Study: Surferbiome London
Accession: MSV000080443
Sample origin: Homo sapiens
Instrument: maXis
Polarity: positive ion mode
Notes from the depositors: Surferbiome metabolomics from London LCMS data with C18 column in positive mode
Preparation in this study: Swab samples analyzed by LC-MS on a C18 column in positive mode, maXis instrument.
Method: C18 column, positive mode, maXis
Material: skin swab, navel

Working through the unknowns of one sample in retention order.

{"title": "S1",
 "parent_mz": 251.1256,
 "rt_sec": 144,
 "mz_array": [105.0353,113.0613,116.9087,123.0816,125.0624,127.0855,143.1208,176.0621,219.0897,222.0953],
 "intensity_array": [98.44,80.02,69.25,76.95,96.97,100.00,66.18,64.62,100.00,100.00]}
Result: Ion formula probably C12H20NaO4+. Another ion of the same compound would help confirm this. Much of the strong signal is not assigned to this ion.

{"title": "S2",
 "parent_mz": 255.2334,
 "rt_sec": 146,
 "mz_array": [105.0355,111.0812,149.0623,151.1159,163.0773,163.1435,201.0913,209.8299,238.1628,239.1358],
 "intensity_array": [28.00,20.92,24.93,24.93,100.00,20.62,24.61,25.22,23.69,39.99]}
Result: Ion formula probably C16H31O2+. The call may need more than this one scan. Much of the strong signal is not assigned to this ion.

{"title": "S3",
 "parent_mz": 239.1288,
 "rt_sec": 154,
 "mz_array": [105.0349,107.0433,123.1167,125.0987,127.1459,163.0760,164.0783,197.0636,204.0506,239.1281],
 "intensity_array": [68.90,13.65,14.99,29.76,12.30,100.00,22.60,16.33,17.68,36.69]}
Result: C13H19O4+; most likely C13H18O4 as [M+H]+. No structure assigned.

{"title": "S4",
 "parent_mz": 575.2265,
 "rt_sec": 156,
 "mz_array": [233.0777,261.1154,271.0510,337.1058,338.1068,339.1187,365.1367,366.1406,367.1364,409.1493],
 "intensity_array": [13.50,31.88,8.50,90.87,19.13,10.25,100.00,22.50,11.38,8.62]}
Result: C31H36NaO9+; most likely C31H36O9 as [M+Na]+. No structure assigned. A better scan would help confirm this. Estimated probability 0.74.
Assigned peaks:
- m/z 409.1493 C20H25O9+
- m/z 339.1187 C18H20NaO5+
- m/z 337.1058 C20H17O5+
- m/z 233.0777 C11H14NaO4+

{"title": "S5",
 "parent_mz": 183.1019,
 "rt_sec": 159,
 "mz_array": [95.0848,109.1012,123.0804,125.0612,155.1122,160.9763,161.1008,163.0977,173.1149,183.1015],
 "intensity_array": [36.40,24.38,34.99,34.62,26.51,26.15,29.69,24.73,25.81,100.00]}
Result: Ion formula C10H15O3+; adduct and structure open.

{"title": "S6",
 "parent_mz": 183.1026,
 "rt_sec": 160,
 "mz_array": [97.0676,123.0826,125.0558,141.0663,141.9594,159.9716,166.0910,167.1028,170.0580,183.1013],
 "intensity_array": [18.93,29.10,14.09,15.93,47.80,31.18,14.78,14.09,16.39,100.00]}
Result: Ion formula C10H15O3+; adduct and structure open. A better scan would help confirm this. Much of the strong signal is not assigned to this ion.

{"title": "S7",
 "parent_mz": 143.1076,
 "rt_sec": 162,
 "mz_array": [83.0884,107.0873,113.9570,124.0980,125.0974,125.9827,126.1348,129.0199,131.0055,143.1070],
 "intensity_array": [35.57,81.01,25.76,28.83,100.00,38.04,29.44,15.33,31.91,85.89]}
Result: C8H15O2+; most likely C8H14O2 as [M+H]+. No structure assigned.

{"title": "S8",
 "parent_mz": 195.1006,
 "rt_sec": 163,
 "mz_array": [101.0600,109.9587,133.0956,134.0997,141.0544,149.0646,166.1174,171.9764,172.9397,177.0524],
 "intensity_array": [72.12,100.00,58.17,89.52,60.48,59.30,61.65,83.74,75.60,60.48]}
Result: Fragments with one fitting formula: 141.0544 C7H9O3+, 101.0600 C5H9O2+.

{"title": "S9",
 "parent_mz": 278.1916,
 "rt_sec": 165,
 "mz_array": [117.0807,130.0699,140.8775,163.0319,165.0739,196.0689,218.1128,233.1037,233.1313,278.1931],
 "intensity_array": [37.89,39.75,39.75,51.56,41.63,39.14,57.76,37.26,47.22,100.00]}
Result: Neutral losses: C2H7N to 233.1313.

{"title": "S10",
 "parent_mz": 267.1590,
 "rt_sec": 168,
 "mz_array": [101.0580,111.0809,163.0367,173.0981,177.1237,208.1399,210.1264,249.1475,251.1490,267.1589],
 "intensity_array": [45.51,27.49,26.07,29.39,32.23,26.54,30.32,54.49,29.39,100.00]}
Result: Ion formula C15H23O4+; adduct and structure open. Much of the strong signal is not assigned to this ion.

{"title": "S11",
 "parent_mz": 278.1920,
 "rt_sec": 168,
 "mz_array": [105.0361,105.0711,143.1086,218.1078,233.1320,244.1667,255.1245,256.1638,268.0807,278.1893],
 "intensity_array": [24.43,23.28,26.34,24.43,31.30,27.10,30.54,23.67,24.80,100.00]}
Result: Ion formula probably C20H24N+. A better scan would help confirm this. Much of the strong signal is not assigned to this ion.

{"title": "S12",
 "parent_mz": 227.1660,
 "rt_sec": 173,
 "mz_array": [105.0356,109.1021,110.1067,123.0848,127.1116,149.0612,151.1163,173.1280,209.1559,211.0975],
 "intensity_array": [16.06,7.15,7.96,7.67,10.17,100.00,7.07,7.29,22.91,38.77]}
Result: Ion formula probably C13H23O3+. A better scan would help confirm this. Much of the strong signal is not assigned to this ion.

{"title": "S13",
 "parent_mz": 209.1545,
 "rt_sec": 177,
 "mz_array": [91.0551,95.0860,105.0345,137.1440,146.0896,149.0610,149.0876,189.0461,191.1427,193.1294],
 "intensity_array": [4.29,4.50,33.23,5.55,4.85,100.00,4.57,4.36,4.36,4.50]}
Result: Ion formula probably C13H21O2+. Much of the strong signal is not assigned to this ion.

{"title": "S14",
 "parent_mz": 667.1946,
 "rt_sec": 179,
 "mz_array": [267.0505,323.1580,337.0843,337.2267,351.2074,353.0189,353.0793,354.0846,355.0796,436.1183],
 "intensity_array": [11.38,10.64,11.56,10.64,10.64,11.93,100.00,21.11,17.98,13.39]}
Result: Candidate ion formulas, none certain: C24H35N4O18+ (100% of fragment height).

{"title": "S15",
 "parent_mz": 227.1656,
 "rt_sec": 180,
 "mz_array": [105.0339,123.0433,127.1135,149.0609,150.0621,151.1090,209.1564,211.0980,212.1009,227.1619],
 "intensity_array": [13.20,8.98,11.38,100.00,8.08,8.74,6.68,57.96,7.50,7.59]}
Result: Ion formula C13H23O3+; adduct and structure open. A better scan would help confirm this. Much of the strong signal is not assigned to this ion.

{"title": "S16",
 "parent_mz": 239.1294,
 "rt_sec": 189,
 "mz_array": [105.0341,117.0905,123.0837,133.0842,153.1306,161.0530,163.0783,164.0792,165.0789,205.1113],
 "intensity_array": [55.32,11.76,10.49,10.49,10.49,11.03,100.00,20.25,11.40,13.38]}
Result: Ion formula C13H19O4+; adduct and structure open. A better scan would help confirm this. Much of the strong signal is not assigned to this ion.

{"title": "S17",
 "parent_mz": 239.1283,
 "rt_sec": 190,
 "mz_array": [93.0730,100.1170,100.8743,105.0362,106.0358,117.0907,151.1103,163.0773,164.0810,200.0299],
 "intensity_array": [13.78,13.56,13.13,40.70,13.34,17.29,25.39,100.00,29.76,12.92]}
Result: C13H19O4+; most likely C13H18O4 as [M+H]+. No structure assigned. Much of the strong signal is not assigned to this ion.

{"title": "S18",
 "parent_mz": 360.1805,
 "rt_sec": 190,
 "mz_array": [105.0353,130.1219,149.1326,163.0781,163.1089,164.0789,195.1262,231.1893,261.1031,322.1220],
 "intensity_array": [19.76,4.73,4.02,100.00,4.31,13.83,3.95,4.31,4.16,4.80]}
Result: Ion formula probably C20H26NO5+. A better scan would help confirm this. Much of the strong signal is not assigned to this ion.

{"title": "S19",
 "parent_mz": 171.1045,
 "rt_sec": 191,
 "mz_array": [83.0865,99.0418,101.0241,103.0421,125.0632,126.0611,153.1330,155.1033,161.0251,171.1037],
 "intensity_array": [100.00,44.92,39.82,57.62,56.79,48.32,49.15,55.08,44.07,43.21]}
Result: Neutral losses: C5H8 to 103.0421.

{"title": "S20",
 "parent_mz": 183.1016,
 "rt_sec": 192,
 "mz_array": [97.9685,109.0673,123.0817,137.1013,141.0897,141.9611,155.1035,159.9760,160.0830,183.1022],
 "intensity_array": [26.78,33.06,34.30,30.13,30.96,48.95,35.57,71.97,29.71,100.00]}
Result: Ion formula C10H15O3+; adduct and structure open. Much of the strong signal is not assigned to this ion.

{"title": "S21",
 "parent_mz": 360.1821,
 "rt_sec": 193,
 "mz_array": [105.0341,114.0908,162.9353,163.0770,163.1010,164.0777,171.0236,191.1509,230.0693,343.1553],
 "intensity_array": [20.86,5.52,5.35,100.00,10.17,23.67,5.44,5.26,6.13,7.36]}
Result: Ion formula probably C20H26NO5+. Much of the strong signal is not assigned to this ion.

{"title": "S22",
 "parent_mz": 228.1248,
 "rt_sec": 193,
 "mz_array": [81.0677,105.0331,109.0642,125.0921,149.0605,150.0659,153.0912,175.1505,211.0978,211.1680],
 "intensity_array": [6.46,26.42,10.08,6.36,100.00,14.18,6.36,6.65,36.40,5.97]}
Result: Ion formula probably C11H18NO4+. A better scan would help confirm this.

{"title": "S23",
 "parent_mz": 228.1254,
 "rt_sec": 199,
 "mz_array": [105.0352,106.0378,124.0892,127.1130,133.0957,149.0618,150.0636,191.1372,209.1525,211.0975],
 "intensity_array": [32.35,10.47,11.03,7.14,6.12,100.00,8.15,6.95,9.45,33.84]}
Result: Neutral losses: NH3 to 211.0975.

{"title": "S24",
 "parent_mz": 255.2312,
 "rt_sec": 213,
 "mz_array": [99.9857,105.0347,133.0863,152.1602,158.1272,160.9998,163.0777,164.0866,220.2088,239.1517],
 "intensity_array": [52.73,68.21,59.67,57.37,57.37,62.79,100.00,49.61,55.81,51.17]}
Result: Unassigned.

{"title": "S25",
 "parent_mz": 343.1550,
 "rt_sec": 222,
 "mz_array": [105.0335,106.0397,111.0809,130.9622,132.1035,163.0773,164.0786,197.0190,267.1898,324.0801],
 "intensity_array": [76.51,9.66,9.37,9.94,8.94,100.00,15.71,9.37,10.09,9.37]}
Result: Ion formula C20H23O5+; adduct and structure open. Much of the strong signal is not assigned to this ion.

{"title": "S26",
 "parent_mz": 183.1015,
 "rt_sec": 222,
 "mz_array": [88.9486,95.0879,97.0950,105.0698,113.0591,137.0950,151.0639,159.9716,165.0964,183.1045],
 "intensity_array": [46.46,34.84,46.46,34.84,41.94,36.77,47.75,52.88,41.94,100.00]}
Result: Neutral losses: CH2O2 to 137.0950. Fragments with one fitting formula: 105.0698 C8H9+.

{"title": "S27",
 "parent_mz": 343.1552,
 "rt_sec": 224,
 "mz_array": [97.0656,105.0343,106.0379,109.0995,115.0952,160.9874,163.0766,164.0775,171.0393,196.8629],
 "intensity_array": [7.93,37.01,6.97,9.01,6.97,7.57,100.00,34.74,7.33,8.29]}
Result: Ion formula C20H23O5+; adduct and structure open.

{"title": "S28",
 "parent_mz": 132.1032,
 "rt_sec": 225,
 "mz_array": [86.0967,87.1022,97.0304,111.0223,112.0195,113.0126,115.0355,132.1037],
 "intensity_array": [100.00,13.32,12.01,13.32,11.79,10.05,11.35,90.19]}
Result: Neutral losses: CH2O2 to 86.0967. Fragments with one fitting formula: 86.0967 C5H12N+. Possible markers: 86.0967 (leucine or isoleucine immonium).

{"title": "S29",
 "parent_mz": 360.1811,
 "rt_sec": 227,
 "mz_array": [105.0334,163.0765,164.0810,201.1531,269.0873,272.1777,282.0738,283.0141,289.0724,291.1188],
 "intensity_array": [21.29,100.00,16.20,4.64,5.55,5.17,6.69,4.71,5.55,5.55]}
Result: Ion formula probably C20H26NO5+. A better scan would help confirm this.

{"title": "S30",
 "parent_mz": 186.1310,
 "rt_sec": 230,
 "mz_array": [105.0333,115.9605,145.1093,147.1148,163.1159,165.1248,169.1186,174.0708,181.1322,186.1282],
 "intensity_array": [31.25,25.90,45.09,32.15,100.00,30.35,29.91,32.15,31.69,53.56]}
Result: No confident match or formula.

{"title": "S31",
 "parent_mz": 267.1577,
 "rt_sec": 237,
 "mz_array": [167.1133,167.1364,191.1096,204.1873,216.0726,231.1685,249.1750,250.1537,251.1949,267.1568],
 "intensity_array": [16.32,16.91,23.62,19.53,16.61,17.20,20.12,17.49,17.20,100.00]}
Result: Ion formula probably C15H23O4+. A better scan would help confirm this. Much of the strong signal is not assigned to this ion.

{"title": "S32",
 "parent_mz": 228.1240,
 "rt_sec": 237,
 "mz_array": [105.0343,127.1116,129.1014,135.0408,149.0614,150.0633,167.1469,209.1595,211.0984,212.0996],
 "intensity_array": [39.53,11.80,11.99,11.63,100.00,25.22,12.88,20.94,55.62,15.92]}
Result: Ion formula probably C11H18NO4+. A better scan would help confirm this. Much of the strong signal is not assigned to this ion.

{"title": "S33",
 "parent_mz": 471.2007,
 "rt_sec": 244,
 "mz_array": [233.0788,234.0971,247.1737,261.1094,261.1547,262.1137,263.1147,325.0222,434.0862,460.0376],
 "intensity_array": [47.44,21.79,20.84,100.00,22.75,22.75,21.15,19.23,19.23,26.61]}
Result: Ion formula probably C24H32NaO8+. A better scan would help confirm this. Much of the strong signal is not assigned to this ion.

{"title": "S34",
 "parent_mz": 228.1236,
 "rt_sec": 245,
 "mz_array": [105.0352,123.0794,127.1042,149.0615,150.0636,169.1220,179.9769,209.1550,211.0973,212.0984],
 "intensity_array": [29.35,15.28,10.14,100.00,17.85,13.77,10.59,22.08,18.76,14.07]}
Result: Ion formula probably C11H18NO4+. Much of the strong signal is not assigned to this ion.
